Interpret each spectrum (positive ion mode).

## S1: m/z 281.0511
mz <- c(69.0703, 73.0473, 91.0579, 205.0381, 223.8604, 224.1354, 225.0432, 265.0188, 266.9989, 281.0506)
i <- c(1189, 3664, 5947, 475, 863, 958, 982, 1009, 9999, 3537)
Likely siloxane background ion. Retention time: 3.1 min.

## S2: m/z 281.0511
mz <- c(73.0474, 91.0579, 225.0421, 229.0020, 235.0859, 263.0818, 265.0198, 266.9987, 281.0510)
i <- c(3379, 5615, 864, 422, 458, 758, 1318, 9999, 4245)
Likely siloxane background ion. Retention time: 3.0 min.

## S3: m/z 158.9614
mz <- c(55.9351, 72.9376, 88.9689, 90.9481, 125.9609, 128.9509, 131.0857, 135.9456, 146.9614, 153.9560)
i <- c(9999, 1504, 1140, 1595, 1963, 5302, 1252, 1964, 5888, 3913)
Likely inorganic or metal-containing ion. Retention time: 3.0 min.

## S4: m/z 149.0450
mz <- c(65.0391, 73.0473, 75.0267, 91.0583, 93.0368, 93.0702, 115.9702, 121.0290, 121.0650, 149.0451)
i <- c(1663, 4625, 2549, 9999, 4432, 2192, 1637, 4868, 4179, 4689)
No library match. No formula scored well. Retention time: 2.7 min.

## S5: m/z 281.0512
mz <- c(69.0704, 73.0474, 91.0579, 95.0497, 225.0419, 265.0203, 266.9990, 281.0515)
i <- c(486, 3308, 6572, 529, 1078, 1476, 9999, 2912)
Likely siloxane background ion. Retention time: 3.2 min.

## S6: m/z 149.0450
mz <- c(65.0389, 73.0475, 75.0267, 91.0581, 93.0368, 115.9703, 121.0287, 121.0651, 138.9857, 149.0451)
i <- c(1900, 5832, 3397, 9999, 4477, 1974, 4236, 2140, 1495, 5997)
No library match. No formula scored well. Retention time: 3.2 min.

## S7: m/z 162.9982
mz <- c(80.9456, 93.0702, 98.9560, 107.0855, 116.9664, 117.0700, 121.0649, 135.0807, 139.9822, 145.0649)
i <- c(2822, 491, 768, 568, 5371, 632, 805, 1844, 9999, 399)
Likely inorganic or metal-containing ion. Retention time: 2.9 min.

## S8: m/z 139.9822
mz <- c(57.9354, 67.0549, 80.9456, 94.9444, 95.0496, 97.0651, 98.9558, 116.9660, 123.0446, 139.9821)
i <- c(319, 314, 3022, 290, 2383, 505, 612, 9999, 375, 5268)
Likely inorganic or metal-containing ion. Retention time: 2.7 min.

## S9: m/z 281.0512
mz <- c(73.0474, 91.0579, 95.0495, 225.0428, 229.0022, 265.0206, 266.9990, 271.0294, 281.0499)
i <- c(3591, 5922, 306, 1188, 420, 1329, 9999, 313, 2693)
Likely siloxane background ion. Retention time: 2.8 min.

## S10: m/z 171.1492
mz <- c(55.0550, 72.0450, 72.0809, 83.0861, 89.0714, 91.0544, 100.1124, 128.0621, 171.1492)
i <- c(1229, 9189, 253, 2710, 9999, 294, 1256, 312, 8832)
C9H19N2O+; most likely C9H18N2O as [M+H]+. No structure assigned. Retention time: 3.1 min.
Peak assignments: m/z 55.0550 C4H7+; m/z 72.0450 C3H6NO+ loss of C6H13N; m/z 83.0861 C6H11+ loss of C3H8N2O; m/z 89.0714 C3H9N2O+ loss of C6H10; m/z 100.1124 C6H14N+ loss of C3H5NO; m/z 171.1492 C9H19N2O+ (precursor)
Structure candidates for C9H18N2O [M+H]+, most likely first: 3-Cyclohexyl-1,1-dimethylurea, CN(C)C(=O)NC1CCCCC1 (28%); other (72%)

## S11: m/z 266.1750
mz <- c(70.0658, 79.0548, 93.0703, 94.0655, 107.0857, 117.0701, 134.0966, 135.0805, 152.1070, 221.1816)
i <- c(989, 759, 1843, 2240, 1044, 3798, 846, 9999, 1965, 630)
C15H24NO3+; most likely C15H23NO3 as [M+H]+. No structure assigned. Retention time: 3.1 min.
Peak assignments: m/z 70.0658 C4H8N+; m/z 79.0548 C6H7+; m/z 93.0703 C7H9+; m/z 94.0655 C6H8N+; m/z 107.0857 C8H11+; m/z 117.0701 C9H9+; m/z 134.0966 C9H12N+; m/z 135.0805 C9H11O+; m/z 152.1070 C9H14NO+

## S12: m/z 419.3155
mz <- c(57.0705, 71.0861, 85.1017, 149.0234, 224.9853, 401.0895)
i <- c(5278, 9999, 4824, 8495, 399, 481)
C26H43O4+; most likely C26H42O4 as [M+H]+. No structure assigned. Class: Benzene and substituted derivatives. Retention time: 3.1 min.
Peak assignments: m/z 57.0705 C4H9+; m/z 71.0861 C5H11+; m/z 85.1017 C6H13+; m/z 149.0234 C8H5O3+
Structure candidates for C26H42O4 [M+H]+, most likely first: Diisononyl phthalate, CC(C)CCCCCCOC(=O)c1ccccc1C(=O)OCCCCCCC(C)C (30%); Bis(3,5,5-trimethylhexyl) phthalate, CC(CCOC(=O)c1ccccc1C(=O)OCCC(C)CC(C)(C)C)CC(C)(C)C (5%); bis(2,4-dimethylheptyl) benzene-1,2-dicarboxylate, CCCC(C)CC(C)COC(=O)c1ccccc1C(=O)OCC(C)CC(C)CCC (3%); other (62%)

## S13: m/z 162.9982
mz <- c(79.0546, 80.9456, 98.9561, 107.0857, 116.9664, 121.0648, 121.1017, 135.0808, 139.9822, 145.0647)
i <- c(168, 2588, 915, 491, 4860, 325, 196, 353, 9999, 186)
Likely inorganic or metal-containing ion. Retention time: 3.2 min.

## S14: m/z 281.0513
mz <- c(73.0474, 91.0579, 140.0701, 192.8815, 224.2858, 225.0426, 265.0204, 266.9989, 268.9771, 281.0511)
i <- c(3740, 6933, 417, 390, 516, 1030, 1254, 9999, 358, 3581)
Likely siloxane background ion. Retention time: 2.7 min.

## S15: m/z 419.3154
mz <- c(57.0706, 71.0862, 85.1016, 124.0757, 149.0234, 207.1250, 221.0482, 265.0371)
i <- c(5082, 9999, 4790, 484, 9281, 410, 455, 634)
C26H43O4+; most likely C26H42O4 as [M+H]+. No structure assigned. Class: Benzene and substituted derivatives. Retention time: 3.0 min.
Peak assignments: m/z 57.0706 C4H9+; m/z 71.0862 C5H11+; m/z 85.1016 C6H13+; m/z 149.0234 C8H5O3+
Structure candidates for C26H42O4 [M+H]+, most likely first: Diisononyl phthalate, CC(C)CCCCCCOC(=O)c1ccccc1C(=O)OCCCCCCC(C)C (30%); Bis(3,5,5-trimethylhexyl) phthalate, CC(CCOC(=O)c1ccccc1C(=O)OCCC(C)CC(C)(C)C)CC(C)(C)C (5%); bis(2,4-dimethylheptyl) benzene-1,2-dicarboxylate, CCCC(C)CC(C)COC(=O)c1ccccc1C(=O)OCC(C)CC(C)CCC (3%); other (62%)

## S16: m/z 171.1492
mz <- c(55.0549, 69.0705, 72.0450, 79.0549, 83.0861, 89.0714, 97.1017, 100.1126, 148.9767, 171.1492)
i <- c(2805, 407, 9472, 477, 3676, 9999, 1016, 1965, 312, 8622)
C9H19N2O+; most likely C9H18N2O as [M+H]+. No structure assigned. Retention time: 2.8 min.
Peak assignments: m/z 55.0549 C4H7+; m/z 69.0705 C5H9+; m/z 72.0450 C3H6NO+ loss of C6H13N; m/z 79.0549 C6H7+ loss of C3H12N2O; m/z 83.0861 C6H11+ loss of C3H8N2O; m/z 89.0714 C3H9N2O+ loss of C6H10; m/z 97.1017 C7H13+ loss of C2H6N2O; m/z 100.1126 C6H14N+ loss of C3H5NO; m/z 171.1492 C9H19N2O+ (precursor)
Structure candidates for C9H18N2O [M+H]+, most likely first: 3-Cyclohexyl-1,1-dimethylurea, CN(C)C(=O)NC1CCCCC1 (28%); other (72%)

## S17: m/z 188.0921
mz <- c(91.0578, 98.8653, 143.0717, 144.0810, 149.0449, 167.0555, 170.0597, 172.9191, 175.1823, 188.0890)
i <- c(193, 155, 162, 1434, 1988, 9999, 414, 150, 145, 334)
Likely siloxane background ion. Retention time: 3.0 min.

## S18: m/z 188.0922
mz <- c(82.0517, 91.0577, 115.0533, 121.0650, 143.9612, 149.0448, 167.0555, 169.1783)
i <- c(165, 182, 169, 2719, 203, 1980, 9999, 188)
Likely siloxane background ion. Retention time: 2.9 min.

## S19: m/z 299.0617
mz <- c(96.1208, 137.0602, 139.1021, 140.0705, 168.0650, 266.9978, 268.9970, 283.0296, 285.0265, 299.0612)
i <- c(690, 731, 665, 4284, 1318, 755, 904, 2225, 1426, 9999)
Tentative composition C12H16N2O3PS+. This scan alone may not settle the call. Retention time: 2.7 min.

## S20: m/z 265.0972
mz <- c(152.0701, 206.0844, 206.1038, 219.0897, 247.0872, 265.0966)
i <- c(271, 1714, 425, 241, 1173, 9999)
C16H13N2O2+; most likely C16H12N2O2 as [M+H]+. No structure assigned. Retention time: 2.8 min.
Peak assignments: m/z 206.0844 C14H10N2+•; m/z 247.0872 C16H11N2O+ loss of H2O; m/z 265.0966 C16H13N2O2+ (precursor)
Structure candidates for C16H12N2O2 [M+H]+, most likely first: Perlolyrine, OCc1ccc(-c2nccc3c2[nH]c2ccccc23)o1 (41%); OCc1ccc(-c2nccc3[nH]c4ccccc4c23)o1 (9%); 6,7-dihydroindolo[2,3-a]quinolizine-3-carboxylic acid, O=C(O)C1=CN2CCC3=c4ccccc4=NC3=C2C=C1 (4%); other (46%)

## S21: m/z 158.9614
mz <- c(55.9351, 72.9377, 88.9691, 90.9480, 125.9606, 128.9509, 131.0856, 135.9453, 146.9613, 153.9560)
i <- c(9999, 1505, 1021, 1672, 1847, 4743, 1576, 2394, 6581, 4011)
Likely inorganic or metal-containing ion. Retention time: 2.8 min.

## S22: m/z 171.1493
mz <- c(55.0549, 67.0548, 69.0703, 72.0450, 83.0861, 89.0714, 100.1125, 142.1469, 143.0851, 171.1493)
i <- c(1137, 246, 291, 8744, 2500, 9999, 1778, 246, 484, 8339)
C9H19N2O+; most likely C9H18N2O as [M+H]+. No structure assigned. Retention time: 3.2 min.
Peak assignments: m/z 55.0549 C4H7+; m/z 72.0450 C3H6NO+ loss of C6H13N; m/z 83.0861 C6H11+ loss of C3H8N2O; m/z 89.0714 C3H9N2O+ loss of C6H10; m/z 100.1125 C6H14N+ loss of C3H5NO; m/z 171.1493 C9H19N2O+ (precursor)
Structure candidates for C9H18N2O [M+H]+, most likely first: 3-Cyclohexyl-1,1-dimethylurea, CN(C)C(=O)NC1CCCCC1 (28%); other (72%)

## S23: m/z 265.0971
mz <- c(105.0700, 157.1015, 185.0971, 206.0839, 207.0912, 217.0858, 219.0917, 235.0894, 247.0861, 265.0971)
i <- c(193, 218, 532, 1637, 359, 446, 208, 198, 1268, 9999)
C16H13N2O2+; most likely C16H12N2O2 as [M+H]+. No structure assigned. Retention time: 2.7 min.

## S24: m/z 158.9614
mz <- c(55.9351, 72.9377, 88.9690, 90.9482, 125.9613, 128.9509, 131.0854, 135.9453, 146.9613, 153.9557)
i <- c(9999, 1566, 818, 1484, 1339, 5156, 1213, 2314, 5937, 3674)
Likely inorganic or metal-containing ion. Retention time: 2.9 min.

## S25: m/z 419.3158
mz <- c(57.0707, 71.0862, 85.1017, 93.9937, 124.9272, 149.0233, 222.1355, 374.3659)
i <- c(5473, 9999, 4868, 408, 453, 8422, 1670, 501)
C26H43O4+; most likely C26H42O4 as [M+H]+. No structure assigned. Class: Benzene and substituted derivatives. Retention time: 2.8 min.
Peak assignments: m/z 57.0707 C4H9+; m/z 71.0862 C5H11+; m/z 85.1017 C6H13+; m/z 149.0233 C8H5O3+
Structure candidates for C26H42O4 [M+H]+, most likely first: Diisononyl phthalate, CC(C)CCCCCCOC(=O)c1ccccc1C(=O)OCCCCCCC(C)C (30%); Bis(3,5,5-trimethylhexyl) phthalate, CC(CCOC(=O)c1ccccc1C(=O)OCCC(C)CC(C)(C)C)CC(C)(C)C (5%); bis(2,4-dimethylheptyl) benzene-1,2-dicarboxylate, CCCC(C)CC(C)COC(=O)c1ccccc1C(=O)OCC(C)CC(C)CCC (3%); other (62%)

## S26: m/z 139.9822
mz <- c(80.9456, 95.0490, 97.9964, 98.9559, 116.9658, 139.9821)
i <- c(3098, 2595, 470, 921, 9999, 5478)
Likely inorganic or metal-containing ion. Retention time: 3.1 min.

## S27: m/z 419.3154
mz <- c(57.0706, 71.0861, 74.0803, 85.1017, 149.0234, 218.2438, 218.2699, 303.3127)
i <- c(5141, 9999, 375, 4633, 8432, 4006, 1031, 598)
C26H43O4+; most likely C26H42O4 as [M+H]+. No structure assigned. Class: Benzene and substituted derivatives. Retention time: 2.9 min.
Peak assignments: m/z 57.0706 C4H9+; m/z 71.0861 C5H11+; m/z 85.1017 C6H13+; m/z 149.0234 C8H5O3+
Structure candidates for C26H42O4 [M+H]+, most likely first: Diisononyl phthalate, CC(C)CCCCCCOC(=O)c1ccccc1C(=O)OCCCCCCC(C)C (30%); Bis(3,5,5-trimethylhexyl) phthalate, CC(CCOC(=O)c1ccccc1C(=O)OCCC(C)CC(C)(C)C)CC(C)(C)C (5%); bis(2,4-dimethylheptyl) benzene-1,2-dicarboxylate, CCCC(C)CC(C)COC(=O)c1ccccc1C(=O)OCC(C)CC(C)CCC (3%); other (62%)

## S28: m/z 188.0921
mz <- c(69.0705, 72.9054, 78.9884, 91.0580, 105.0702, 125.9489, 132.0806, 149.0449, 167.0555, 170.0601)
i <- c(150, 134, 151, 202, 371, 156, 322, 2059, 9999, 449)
Likely siloxane background ion. Retention time: 3.1 min.

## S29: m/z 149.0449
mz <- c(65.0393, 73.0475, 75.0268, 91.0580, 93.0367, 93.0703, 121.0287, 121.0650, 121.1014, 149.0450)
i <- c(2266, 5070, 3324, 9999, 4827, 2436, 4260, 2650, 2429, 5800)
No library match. No formula scored well. Retention time: 3.0 min.

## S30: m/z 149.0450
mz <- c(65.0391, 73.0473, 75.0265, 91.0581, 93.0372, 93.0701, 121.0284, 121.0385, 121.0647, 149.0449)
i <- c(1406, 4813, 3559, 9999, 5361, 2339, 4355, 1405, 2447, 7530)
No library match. No formula scored well. Retention time: 2.9 min.

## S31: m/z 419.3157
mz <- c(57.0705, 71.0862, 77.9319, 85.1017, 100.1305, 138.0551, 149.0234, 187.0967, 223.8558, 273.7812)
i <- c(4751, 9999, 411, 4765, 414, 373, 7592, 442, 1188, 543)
C26H43O4+; most likely C26H42O4 as [M+H]+. No structure assigned. Class: Benzene and substituted derivatives. Retention time: 3.2 min.
Peak assignments: m/z 57.0705 C4H9+; m/z 71.0862 C5H11+; m/z 85.1017 C6H13+; m/z 149.0234 C8H5O3+; m/z 187.0967 C9H15O4+
Structure candidates for C26H42O4 [M+H]+, most likely first: Diisononyl phthalate, CC(C)CCCCCCOC(=O)c1ccccc1C(=O)OCCCCCCC(C)C (30%); Bis(3,5,5-trimethylhexyl) phthalate, CC(CCOC(=O)c1ccccc1C(=O)OCCC(C)CC(C)(C)C)CC(C)(C)C (5%); bis(2,4-dimethylheptyl) benzene-1,2-dicarboxylate, CCCC(C)CC(C)COC(=O)c1ccccc1C(=O)OCC(C)CC(C)CCC (3%); other (62%)

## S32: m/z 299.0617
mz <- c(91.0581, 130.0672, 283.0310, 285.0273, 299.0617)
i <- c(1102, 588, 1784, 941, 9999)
Tentative composition C12H16N2O3PS+. Retention time: 2.9 min.
Peak assignments: m/z 91.0581 C4H11S+; m/z 283.0310 C11H12N2O3PS+ loss of CH4; m/z 299.0617 C12H16N2O3PS+ (precursor)

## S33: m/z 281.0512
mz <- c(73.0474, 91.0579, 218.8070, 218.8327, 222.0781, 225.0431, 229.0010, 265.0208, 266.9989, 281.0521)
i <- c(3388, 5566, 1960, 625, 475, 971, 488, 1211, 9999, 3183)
Likely siloxane background ion. Retention time: 2.9 min.

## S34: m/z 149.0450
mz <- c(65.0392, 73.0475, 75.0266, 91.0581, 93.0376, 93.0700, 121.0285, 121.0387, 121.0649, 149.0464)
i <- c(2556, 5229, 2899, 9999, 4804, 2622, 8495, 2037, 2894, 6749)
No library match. No formula scored well. Retention time: 2.8 min.

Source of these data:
The study covers: Botrytis cinerea, Bacillus subtilis
Mass spectrometer: Q Exactive HF
Study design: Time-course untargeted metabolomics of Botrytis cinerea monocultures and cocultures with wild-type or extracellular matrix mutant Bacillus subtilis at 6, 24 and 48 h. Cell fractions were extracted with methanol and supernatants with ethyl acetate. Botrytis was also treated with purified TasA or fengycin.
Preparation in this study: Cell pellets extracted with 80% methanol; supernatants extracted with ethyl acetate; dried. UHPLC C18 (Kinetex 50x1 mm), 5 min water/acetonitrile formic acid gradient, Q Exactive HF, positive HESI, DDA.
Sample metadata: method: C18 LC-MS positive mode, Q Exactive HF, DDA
Data set: Botrytis-Bacillus - Interaction
MassIVE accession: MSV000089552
